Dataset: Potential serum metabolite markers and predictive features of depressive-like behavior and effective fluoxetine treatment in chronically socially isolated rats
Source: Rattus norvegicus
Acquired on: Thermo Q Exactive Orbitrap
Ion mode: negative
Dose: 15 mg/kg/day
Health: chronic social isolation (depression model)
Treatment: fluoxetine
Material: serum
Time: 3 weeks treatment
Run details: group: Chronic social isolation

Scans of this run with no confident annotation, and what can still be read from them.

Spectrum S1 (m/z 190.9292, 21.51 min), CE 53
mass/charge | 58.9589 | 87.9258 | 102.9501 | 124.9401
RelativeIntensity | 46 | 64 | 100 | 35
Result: Reads as inorganic or metal-containing ion.

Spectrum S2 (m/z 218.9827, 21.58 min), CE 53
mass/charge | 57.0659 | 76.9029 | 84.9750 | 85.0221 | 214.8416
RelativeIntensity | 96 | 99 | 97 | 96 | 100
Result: Reads as inorganic or metal-containing ion.

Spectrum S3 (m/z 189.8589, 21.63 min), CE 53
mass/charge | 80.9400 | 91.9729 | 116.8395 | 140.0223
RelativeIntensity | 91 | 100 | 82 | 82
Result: Reads as inorganic or metal-containing ion.

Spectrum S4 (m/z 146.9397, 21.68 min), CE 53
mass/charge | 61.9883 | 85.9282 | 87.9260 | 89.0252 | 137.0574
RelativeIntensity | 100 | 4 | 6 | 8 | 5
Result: Reads as inorganic or metal-containing ion. A better scan would help confirm this. The spectrum may be mixed.

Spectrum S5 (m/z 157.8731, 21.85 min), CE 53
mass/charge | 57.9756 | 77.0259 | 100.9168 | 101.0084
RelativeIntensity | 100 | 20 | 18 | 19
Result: Reads as inorganic or metal-containing ion.

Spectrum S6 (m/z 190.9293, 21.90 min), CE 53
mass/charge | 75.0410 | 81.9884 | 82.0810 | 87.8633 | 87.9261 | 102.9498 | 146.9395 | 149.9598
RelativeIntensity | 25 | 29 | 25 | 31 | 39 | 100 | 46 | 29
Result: Reads as inorganic or metal-containing ion.

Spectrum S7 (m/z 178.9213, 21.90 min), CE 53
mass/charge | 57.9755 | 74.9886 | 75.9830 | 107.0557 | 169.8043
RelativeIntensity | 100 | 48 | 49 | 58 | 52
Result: Reads as inorganic or metal-containing ion. The spectrum may be mixed.

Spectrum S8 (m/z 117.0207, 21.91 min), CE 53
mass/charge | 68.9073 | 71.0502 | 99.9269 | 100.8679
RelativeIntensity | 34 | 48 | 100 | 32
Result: Reads as inorganic or metal-containing ion. The spectrum may be mixed.

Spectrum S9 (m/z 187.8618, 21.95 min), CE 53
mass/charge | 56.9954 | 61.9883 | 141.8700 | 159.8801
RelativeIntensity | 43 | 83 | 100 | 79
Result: Reads as inorganic or metal-containing ion. A better scan would help confirm this.

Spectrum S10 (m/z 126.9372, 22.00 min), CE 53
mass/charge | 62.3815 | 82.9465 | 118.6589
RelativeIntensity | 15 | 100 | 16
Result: Reads as inorganic or metal-containing ion. A better scan would help confirm this.

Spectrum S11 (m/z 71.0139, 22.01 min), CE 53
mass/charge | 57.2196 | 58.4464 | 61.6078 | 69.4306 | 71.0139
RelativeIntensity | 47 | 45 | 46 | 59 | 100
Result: Best ion formula, uncertain: C3H3O2-. Another ion of the same compound would help confirm this. Much of the strong signal is not assigned to this ion.

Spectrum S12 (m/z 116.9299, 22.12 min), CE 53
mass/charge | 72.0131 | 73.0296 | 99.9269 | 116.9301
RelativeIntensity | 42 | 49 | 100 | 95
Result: Reads as inorganic or metal-containing ion. A better scan would help confirm this. The spectrum may be mixed.

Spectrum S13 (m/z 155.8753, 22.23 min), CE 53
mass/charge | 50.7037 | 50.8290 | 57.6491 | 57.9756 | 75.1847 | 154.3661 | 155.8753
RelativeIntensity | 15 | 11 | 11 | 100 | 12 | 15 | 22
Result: Reads as inorganic or metal-containing ion. A better scan would help confirm this.

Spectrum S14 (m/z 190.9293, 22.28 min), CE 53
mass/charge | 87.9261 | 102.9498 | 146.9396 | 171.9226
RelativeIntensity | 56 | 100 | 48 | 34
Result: Reads as inorganic or metal-containing ion.

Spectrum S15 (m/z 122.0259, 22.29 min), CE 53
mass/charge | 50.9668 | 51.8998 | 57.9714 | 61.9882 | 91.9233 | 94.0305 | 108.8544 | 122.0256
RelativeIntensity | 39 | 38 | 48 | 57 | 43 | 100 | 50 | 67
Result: Reads as inorganic or metal-containing ion.

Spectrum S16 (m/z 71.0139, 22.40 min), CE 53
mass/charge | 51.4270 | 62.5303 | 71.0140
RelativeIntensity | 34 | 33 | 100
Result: Best ion formula, uncertain: C3H3O2-. Another ion of the same compound would help confirm this.

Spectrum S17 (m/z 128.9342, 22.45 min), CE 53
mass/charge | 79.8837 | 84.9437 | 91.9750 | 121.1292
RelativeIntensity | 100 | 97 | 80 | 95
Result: Reads as inorganic or metal-containing ion. The spectrum may be mixed.

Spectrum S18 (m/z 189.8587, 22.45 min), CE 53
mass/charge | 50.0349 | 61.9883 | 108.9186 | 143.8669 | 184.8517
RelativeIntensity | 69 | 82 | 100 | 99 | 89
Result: Reads as inorganic or metal-containing ion.

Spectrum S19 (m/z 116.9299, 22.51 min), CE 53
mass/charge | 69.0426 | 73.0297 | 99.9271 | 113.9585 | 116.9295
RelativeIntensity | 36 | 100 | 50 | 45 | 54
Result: Reads as inorganic or metal-containing ion. A better scan would help confirm this. The spectrum may be mixed.

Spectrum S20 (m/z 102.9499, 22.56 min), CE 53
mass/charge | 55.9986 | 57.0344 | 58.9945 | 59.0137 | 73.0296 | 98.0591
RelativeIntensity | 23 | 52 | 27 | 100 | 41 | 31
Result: No annotation. The spectrum may be mixed.

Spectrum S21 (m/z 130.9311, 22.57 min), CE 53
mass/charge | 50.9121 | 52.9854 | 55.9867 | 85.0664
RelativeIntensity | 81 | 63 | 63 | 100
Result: Reads as inorganic or metal-containing ion. The spectrum may be mixed.

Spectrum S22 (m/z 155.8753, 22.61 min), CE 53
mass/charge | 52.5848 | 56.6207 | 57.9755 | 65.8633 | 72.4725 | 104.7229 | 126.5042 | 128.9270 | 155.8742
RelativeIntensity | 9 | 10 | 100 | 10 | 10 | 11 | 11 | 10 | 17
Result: Reads as inorganic or metal-containing ion. A better scan would help confirm this.

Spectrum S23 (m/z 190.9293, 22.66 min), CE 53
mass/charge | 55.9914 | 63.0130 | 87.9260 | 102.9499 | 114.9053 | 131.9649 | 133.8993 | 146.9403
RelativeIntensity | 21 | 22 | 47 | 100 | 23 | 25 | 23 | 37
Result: Reads as inorganic or metal-containing ion. A better scan would help confirm this.

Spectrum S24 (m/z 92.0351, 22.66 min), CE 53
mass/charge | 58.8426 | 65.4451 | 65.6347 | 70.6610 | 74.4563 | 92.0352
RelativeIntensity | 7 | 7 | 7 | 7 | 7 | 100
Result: Best ion formula, uncertain: C2H6NO3-. A better scan would help confirm this.

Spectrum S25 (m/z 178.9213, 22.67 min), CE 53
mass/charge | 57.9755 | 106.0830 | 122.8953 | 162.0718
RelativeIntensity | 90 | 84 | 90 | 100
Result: Reads as inorganic or metal-containing ion. A better scan would help confirm this.
